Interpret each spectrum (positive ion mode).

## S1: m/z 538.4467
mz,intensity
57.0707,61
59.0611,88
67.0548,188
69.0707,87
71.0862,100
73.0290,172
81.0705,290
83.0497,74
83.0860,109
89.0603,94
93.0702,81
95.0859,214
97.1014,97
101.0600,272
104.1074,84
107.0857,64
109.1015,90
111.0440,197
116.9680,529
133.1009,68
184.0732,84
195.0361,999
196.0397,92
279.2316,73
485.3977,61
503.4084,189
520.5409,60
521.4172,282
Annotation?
By mass alone: 111.0440 C6H7O2+, 109.1015 C8H13+, 107.0857 C8H11+, 104.1074 C5H14NO+, 101.0600 C5H9O2+, 97.1014 C7H13+, 95.0859 C7H11+, 93.0702 C7H9+, 89.0603 C4H9O2+, 83.0860 C6H11+, 83.0497 C5H7O+, 81.0705 C6H9+, 73.0290 C3H5O2+, 71.0862 C5H11+, 67.0548 C5H7+. RT 6.1 min.

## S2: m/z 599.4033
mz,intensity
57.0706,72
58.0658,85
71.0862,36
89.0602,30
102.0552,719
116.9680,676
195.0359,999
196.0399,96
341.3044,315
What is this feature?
By mass alone: 102.0552 C4H8NO2+, 58.0658 C3H8N+. RT 6.3 min.

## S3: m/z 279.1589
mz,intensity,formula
57.0707,67,C4H9+
67.0548,72,C5H7+
71.0860,36,
81.0704,122,C6H9+
95.0860,97,C7H11+
109.1013,26,
116.9682,25,
149.0231,999,C8H5O3+
150.0264,33,
167.0338,34,
219.0569,26,
Which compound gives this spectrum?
[M+H]+ of C16H22O4; a weak lead is Dibutyl phthalate, CCCCOC(=O)c1ccccc1C(=O)OCCCC or something close to it. RT 6.3 min.
Structure candidates for C16H22O4 [M+H]+, most likely first: Dibutyl phthalate, CCCCOC(=O)c1ccccc1C(=O)OCCCC, p=0.66 | Diisobutyl phthalate, CC(C)COC(=O)c1ccccc1C(=O)OCC(C)C, p=0.08 | something else, p=0.26

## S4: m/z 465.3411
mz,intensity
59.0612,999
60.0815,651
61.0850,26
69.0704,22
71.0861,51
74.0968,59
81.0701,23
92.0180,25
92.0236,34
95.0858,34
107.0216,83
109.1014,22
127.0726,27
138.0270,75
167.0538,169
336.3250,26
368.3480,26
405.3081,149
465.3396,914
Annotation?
By mass alone: 74.0968 C4H12N+, 71.0861 C5H11+. RT 6.4 min.

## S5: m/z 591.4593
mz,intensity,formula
59.0612,185,
67.0549,65,C5H7+
69.0707,29,C5H9+
71.0862,17,C5H11+
79.0547,29,C6H7+
81.0704,63,C6H9+
92.0190,15,
92.0238,21,
93.0703,22,C7H9+
95.0859,83,C7H11+
104.1071,15,
107.0856,18,C8H11+
109.1014,48,C8H13+
121.1012,26,C9H13+
133.1010,19,C10H13+
147.1160,15,
184.0727,19,
292.2008,43,
293.2085,15,C16H30NaO3+
311.2187,68,
339.2503,283,C18H36NaO4+
340.2540,48,
530.4329,105,
531.4356,111,
541.2108,16,
555.4338,16,
573.4490,75,C34H62NaO5+ loss of H2O
591.4638,999,C34H64NaO6+ precursor
Annotation?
Ion formula probably C34H64NaO6+. RT 6.7 min.

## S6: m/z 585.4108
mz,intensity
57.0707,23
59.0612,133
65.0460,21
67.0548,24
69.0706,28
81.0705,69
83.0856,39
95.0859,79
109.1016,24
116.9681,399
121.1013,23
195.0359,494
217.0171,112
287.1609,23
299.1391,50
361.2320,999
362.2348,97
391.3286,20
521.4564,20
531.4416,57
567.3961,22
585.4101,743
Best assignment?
By mass alone: 95.0859 C7H11+, 81.0705 C6H9+. RT 6.8 min.

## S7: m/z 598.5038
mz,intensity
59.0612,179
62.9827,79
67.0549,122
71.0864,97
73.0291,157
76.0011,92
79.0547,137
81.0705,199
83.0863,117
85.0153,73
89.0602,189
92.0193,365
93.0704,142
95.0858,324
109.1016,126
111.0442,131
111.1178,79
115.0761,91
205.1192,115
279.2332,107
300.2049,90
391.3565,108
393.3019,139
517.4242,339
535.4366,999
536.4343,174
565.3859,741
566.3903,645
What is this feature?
Ion formula probably C35H68NO6+. RT 6.9 min.

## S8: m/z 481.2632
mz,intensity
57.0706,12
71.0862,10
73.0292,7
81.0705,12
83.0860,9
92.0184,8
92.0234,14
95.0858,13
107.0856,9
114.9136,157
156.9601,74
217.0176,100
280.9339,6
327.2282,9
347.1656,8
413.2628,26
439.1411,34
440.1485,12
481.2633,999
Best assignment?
By mass alone: 107.0856 C8H11+, 95.0858 C7H11+, 83.0860 C6H11+, 81.0705 C6H9+, 71.0862 C5H11+, 57.0706 C4H9+. RT 7.0 min.

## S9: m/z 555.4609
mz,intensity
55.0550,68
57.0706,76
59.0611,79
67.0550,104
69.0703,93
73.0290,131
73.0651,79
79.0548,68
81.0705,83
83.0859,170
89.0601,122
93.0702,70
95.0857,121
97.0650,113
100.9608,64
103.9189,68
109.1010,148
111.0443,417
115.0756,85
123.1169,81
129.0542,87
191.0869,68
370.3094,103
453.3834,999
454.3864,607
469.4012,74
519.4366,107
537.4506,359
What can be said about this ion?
Ion formula probably C33H63O6+. RT 7.3 min.

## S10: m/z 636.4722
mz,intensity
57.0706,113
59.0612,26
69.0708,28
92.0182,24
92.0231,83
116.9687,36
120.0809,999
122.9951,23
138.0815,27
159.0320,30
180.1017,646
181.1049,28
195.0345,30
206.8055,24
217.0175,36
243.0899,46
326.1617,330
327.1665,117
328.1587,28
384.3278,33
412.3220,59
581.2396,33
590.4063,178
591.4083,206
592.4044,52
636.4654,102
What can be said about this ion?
By mass alone: 120.0809 C8H10N+, 57.0706 C4H9+. Possible markers: 120.0809 (phenylalanine immonium). RT 7.4 min.

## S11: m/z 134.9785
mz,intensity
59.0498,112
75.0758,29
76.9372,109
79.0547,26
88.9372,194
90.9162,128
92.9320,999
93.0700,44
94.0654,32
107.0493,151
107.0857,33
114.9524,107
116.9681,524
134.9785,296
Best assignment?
Reads as inorganic or metal-containing ion. RT 7.8 min.

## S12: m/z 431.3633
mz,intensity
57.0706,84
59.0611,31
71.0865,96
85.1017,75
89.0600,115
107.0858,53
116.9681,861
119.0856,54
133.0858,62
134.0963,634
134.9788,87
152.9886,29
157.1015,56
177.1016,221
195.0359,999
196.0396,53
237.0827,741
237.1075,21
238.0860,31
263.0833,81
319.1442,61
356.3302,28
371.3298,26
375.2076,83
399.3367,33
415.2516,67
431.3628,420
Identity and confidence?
By mass alone: 157.1015 C12H13+, 134.0963 C9H12N+, 133.0858 C6H13O3+, 119.0856 C9H11+, 107.0858 C8H11+, 89.0600 C4H9O2+, 85.1017 C6H13+. RT 8.2 min.

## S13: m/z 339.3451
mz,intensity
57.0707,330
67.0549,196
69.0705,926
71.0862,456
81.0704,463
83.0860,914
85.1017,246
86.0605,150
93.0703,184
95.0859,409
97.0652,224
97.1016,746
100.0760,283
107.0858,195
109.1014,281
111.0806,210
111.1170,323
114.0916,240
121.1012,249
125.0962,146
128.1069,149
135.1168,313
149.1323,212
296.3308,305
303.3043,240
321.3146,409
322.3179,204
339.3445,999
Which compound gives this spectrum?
Likely formula C22H43NO ([M+H]+, ion C22H44NO+). What was isolated is the M+1 isotope of that ion. RT 8.6 min.

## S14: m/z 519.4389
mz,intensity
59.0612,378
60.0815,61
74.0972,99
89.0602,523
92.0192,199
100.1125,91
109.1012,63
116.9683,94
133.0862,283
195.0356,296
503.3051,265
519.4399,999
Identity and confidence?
Composition C31H60NaO4+; not identified further. Another ion of the same compound would help confirm this. RT 9.3 min.

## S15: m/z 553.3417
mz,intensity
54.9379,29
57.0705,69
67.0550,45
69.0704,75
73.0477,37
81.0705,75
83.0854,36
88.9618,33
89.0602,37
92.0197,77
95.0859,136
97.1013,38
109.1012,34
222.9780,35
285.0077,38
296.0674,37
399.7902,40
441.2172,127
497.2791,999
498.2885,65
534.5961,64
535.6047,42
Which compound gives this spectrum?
Tentative formulas, best first: C28H49N4O5S+ (72% of fragment height). By mass alone: 95.0859 C7H11+, 81.0705 C6H9+, 69.0704 C5H9+, 57.0705 C4H9+. RT 9.9 min.

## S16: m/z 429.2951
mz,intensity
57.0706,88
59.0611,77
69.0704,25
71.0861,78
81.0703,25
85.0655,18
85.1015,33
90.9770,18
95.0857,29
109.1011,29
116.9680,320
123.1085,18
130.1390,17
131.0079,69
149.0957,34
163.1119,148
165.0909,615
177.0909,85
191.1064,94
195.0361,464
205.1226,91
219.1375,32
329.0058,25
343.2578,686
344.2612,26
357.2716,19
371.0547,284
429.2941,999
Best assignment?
By mass alone: 163.1119 C11H15O+, 71.0861 C5H11+, 59.0611 C2H7N2+, 57.0706 C4H9+. RT 10.1 min.

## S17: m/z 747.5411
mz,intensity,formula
52.0184,17,
56.0503,20,
71.0736,33,
81.0702,20,
83.0608,32,
86.0969,605,C5H12N+
92.0230,156,
95.0862,20,
124.9997,42,
146.9815,388,
184.0732,410,
185.0769,27,
195.0360,36,
217.0184,27,
240.8110,20,
497.2799,26,
552.6066,95,
564.4737,831,
565.4789,150,
688.4654,332,
689.4685,44,
747.5402,999,C41H77N2NaO6P+ precursor
Annotation?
Composition C41H77N2NaO6P+; not identified further. RT 10.1 min.

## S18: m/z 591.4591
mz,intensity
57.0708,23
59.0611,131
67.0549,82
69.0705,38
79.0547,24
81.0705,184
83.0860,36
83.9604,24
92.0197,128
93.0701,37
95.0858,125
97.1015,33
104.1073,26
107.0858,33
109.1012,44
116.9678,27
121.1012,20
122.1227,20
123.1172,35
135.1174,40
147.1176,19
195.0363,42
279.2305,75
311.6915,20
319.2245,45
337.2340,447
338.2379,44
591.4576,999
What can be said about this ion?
Ion formula probably C34H64NaO6+. RT 10.1 min.

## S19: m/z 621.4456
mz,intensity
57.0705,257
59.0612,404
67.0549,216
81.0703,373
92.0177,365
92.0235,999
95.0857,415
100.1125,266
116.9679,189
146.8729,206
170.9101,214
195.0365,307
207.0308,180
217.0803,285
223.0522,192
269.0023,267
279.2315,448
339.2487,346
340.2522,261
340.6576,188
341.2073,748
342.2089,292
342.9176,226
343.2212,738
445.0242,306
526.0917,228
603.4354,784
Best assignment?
By mass alone: 100.1125 C6H14N+, 95.0857 C7H11+, 81.0703 C6H9+, 67.0549 C5H7+, 57.0705 C4H9+. RT 10.2 min.

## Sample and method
Sample origin: Homo sapiens
Instrument: Q-Exactive MS
Study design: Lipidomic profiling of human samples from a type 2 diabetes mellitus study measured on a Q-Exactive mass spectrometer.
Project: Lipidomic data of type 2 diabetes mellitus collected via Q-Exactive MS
Keywords: metabolomics
Accession: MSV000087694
